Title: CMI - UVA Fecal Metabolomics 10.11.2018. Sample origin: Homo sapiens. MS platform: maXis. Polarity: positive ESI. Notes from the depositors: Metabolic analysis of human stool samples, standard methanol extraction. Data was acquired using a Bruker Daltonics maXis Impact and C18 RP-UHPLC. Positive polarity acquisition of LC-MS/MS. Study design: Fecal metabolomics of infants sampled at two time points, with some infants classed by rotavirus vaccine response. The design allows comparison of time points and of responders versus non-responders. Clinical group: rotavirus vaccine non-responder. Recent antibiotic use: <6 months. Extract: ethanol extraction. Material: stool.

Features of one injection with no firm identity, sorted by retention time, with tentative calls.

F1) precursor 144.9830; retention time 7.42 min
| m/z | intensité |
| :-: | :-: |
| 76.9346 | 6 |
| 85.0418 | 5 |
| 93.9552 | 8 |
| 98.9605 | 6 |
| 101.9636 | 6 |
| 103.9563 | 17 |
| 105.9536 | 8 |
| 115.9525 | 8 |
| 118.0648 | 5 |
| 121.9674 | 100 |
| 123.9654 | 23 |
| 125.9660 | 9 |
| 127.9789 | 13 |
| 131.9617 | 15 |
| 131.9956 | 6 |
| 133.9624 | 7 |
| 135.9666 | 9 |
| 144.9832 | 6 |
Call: Reads as inorganic or metal-containing ion.

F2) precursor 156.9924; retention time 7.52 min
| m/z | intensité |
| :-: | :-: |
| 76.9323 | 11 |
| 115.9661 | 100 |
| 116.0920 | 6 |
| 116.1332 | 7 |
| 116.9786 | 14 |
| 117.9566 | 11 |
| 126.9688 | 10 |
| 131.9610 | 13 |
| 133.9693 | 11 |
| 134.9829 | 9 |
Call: Reads as inorganic or metal-containing ion.

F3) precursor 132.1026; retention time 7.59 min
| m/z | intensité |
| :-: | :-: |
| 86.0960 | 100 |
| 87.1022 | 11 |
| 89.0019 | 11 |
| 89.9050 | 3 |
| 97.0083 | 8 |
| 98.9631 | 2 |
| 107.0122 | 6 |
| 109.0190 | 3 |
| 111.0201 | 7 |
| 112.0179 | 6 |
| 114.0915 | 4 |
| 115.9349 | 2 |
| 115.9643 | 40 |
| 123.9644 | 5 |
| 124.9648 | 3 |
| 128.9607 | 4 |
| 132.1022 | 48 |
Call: Tentatively Leucine, CC(C)CC(N)C(=O)O or a related isomer (C6H13NO2, [M+H]+). Class: Carboxylic acids and derivatives.
Annotated peaks: m/z 86.0960 C5H12N+ (CH2O2 lost); m/z 114.0915 C6H12NO+ (H2O lost); m/z 132.1022 C6H14NO2+ (precursor)
Chance of each structure for C6H13NO2 [M+H]+: Leucine, CC(C)CC(N)C(=O)O (0.50); Isoleucine, CCC(C)C(N)C(=O)O (0.07); none of these (0.43)

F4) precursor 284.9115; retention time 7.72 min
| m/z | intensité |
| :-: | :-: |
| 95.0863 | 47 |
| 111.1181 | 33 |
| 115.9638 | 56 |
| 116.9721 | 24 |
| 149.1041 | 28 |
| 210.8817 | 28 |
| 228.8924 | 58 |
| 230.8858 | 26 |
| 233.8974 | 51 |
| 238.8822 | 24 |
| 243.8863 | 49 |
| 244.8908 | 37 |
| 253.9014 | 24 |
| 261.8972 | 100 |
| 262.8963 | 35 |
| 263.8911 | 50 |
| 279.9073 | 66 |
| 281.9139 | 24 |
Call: Reads as inorganic or metal-containing ion.

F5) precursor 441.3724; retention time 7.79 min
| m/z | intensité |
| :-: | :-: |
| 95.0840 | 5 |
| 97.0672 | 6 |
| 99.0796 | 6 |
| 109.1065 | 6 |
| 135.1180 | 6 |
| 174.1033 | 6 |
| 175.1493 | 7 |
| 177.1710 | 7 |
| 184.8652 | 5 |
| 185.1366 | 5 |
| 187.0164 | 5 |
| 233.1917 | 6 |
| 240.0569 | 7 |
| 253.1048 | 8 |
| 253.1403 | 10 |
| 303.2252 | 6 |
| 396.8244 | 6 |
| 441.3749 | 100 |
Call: Ion formula probably C30H49O2+. This scan alone may not settle the call.

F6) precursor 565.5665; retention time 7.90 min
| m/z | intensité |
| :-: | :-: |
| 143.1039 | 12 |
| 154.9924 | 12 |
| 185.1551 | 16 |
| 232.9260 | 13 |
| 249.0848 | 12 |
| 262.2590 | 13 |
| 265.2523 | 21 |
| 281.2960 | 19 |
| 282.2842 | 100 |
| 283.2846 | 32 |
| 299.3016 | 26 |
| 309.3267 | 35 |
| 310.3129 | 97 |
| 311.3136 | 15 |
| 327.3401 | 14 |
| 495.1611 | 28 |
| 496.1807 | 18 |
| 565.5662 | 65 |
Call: Composition C36H73N2O2+; not identified further. This scan alone may not settle the call.

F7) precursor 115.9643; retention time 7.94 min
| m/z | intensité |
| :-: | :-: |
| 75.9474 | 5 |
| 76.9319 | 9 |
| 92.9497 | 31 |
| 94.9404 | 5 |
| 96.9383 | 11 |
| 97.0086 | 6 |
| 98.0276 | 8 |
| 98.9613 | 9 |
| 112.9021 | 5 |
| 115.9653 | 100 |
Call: Reads as inorganic or metal-containing ion.

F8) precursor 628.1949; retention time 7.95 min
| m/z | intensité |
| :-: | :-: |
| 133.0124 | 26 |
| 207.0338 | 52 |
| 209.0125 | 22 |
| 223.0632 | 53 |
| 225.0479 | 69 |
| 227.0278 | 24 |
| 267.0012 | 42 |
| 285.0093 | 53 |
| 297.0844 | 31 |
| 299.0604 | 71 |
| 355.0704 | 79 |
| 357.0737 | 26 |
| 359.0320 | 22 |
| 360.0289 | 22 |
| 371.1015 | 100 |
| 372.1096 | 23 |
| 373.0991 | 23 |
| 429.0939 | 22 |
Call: Reads as siloxane background ion. This scan alone may not settle the call.

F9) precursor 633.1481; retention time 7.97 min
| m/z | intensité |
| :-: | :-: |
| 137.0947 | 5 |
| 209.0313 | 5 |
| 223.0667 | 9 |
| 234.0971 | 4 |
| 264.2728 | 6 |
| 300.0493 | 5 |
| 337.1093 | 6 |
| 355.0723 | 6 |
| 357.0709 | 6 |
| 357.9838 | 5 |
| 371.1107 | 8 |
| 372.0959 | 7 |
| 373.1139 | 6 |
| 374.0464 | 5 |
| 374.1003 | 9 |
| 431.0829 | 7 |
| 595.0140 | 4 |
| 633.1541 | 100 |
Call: Ion formula probably C33H31Cl2N4O3S+. This scan alone may not settle the call.
Annotated peaks: m/z 137.0947 C7H11N3+•; m/z 209.0313 C13H7NS+•; m/z 300.0493 C19H10NOS+; m/z 355.0723 C15H17Cl2N4O2+; m/z 374.0464 C18H14Cl2N3O2+; m/z 633.1541 C33H31Cl2N4O3S+ (precursor)

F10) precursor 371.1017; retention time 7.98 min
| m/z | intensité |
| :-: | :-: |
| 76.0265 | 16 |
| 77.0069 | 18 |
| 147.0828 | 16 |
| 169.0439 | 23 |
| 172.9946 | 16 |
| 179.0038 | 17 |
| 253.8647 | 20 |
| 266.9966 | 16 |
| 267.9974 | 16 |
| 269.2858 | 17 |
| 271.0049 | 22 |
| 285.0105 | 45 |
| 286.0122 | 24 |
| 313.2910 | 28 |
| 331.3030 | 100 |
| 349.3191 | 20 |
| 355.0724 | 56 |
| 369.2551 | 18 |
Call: Formula: undetermined. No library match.

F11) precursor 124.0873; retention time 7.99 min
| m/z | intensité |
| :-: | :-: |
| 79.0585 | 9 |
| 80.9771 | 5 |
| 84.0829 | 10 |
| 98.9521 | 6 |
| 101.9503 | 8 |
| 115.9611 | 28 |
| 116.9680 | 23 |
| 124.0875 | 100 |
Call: Ion formula probably C6H10N3+.

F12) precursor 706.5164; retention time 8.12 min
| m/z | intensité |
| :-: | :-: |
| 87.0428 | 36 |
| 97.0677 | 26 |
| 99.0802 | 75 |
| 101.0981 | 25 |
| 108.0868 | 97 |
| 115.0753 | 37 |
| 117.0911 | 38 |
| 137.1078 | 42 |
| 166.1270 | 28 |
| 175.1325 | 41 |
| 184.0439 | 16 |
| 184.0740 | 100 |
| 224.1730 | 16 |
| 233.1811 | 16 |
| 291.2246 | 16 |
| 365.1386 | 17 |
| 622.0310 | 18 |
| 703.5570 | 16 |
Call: Small ions: 137.1078 C8H13N2+. Formula: undetermined. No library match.

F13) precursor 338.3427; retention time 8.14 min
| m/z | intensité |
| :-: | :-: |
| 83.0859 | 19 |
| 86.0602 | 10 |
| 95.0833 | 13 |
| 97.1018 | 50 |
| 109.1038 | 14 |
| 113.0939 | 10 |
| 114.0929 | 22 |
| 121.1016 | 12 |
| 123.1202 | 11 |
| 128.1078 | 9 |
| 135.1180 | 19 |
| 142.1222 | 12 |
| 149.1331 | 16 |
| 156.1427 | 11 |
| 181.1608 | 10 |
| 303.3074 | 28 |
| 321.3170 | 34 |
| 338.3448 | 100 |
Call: Probably FA 22:1 amide, C22H43NO, as [M+H]+.
Annotated peaks: m/z 83.0859 C6H11+; m/z 86.0602 C4H8NO+; m/z 97.1018 C7H13+; m/z 121.1016 C9H13+; m/z 128.1078 C7H14NO+; m/z 135.1180 C10H15+; m/z 142.1222 C8H16NO+; m/z 149.1331 C11H17+; m/z 303.3074 C22H39+ (H2O + NH3 lost); m/z 321.3170 C22H41O+ (NH3 lost); m/z 338.3448 C22H44NO+ (precursor)

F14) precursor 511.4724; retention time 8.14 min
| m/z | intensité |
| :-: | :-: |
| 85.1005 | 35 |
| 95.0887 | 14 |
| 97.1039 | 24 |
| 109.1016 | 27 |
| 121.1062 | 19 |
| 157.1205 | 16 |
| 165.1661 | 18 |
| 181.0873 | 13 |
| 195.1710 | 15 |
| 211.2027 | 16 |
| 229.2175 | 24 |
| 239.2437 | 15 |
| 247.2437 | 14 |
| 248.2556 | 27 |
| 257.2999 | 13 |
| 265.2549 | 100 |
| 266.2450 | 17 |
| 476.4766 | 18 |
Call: Ion formula probably C32H63O4+.

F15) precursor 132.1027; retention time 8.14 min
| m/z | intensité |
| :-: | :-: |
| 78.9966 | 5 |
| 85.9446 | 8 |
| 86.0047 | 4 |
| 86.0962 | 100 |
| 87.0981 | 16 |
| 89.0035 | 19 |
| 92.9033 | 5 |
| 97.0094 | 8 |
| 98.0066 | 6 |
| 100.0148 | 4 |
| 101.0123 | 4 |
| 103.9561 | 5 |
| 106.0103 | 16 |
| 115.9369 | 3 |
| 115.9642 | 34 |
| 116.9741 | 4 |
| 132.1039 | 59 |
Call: C6H14NO2+; most likely C6H13NO2 as [M+H]+. No structure assigned. Class: Carboxylic acids and derivatives. This scan alone may not settle the call.
Annotated peaks: m/z 86.0962 C5H12N+ (CH2O2 lost); m/z 132.1039 C6H14NO2+ (precursor)
Chance of each structure for C6H13NO2 [M+H]+: Leucine, CC(C)CC(N)C(=O)O (0.12); Isoleucine, CCC(C)C(N)C(=O)O (0.05); none of these (0.83)

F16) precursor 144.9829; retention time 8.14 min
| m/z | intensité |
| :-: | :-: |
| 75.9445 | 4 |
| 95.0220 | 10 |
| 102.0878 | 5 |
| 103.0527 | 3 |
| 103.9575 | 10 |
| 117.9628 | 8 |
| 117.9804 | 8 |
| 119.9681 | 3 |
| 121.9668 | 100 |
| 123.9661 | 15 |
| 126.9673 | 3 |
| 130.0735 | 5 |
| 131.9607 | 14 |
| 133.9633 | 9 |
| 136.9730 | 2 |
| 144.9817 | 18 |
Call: Reads as inorganic or metal-containing ion.

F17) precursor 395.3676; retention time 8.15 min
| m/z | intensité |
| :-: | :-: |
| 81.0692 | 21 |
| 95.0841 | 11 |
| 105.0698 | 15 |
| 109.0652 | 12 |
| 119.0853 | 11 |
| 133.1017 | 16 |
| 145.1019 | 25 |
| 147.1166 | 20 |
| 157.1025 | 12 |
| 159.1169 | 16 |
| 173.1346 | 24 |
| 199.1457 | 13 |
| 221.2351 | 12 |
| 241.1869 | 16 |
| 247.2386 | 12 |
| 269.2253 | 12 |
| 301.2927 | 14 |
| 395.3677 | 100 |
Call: Composition C29H47+; not identified further. This scan alone may not settle the call.

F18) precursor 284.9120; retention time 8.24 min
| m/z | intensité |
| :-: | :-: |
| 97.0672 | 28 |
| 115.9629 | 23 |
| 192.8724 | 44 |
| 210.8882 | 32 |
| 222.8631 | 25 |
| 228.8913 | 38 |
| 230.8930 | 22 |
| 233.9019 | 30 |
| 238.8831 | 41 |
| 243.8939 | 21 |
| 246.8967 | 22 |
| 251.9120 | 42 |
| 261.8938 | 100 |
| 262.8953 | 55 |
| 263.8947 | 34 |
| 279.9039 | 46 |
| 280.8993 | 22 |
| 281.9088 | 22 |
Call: Reads as inorganic or metal-containing ion.

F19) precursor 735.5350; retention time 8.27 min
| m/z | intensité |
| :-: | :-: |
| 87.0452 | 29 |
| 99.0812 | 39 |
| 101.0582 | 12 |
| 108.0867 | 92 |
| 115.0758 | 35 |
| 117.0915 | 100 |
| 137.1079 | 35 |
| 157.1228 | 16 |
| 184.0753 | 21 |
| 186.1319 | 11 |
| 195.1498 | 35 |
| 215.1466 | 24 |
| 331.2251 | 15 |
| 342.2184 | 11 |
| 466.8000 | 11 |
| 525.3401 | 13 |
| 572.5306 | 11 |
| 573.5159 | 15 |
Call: Small ions: 137.1079 C8H13N2+, 99.0812 C6H11O+, 87.0452 C4H7O2+. Formula: undetermined. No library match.

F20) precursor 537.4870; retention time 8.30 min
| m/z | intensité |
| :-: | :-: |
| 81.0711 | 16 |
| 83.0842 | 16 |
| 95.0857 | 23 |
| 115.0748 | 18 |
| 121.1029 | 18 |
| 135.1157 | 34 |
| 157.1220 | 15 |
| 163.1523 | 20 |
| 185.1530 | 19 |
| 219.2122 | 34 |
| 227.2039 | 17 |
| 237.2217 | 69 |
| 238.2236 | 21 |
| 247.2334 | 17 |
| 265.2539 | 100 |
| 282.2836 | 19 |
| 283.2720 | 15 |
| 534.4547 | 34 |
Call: Ion formula probably C34H65O4+.

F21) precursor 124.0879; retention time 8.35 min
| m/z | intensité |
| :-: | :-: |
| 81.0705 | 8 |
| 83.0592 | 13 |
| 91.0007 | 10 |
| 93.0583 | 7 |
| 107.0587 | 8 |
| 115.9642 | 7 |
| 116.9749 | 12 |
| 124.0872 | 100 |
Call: Composition C6H10N3+; not identified further. This scan alone may not settle the call.

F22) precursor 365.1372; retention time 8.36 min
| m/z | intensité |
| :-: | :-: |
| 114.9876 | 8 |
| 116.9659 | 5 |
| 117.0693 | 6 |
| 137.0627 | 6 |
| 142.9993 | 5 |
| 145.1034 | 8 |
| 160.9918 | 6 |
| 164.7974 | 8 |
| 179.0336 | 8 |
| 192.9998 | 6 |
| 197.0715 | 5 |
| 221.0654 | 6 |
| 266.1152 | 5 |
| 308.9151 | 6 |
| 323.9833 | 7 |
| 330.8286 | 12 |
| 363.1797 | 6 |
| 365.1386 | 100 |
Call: Composition C20H22NaO5+; not identified further. Another ion of the same compound would help confirm this.

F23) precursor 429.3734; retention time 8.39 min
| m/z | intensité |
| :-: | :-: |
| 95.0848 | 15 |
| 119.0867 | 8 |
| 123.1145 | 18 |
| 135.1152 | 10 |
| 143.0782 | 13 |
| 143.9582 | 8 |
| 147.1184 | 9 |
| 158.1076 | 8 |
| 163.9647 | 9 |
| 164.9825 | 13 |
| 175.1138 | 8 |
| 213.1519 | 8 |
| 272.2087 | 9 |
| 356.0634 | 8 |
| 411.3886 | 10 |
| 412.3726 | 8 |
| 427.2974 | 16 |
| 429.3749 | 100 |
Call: Ion formula probably C29H49O2+.

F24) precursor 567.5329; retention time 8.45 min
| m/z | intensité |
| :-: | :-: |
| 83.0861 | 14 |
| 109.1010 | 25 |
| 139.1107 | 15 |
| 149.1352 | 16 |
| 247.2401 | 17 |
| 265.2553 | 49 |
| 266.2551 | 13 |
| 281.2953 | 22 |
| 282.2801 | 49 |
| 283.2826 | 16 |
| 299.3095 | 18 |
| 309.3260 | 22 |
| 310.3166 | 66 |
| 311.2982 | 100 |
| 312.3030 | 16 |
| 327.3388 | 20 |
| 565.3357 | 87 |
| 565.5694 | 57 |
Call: Ion formula probably C36H71O4+. This scan alone may not settle the call. Much of the strong signal is not assigned to this ion.

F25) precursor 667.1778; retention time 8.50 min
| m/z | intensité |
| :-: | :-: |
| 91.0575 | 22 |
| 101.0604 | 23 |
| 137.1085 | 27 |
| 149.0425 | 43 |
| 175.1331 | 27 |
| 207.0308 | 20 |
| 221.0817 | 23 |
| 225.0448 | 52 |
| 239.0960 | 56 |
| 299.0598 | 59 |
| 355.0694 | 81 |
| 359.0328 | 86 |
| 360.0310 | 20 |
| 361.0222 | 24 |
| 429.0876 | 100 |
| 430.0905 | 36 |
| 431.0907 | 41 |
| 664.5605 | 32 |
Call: Reads as siloxane background ion. This scan alone may not settle the call.
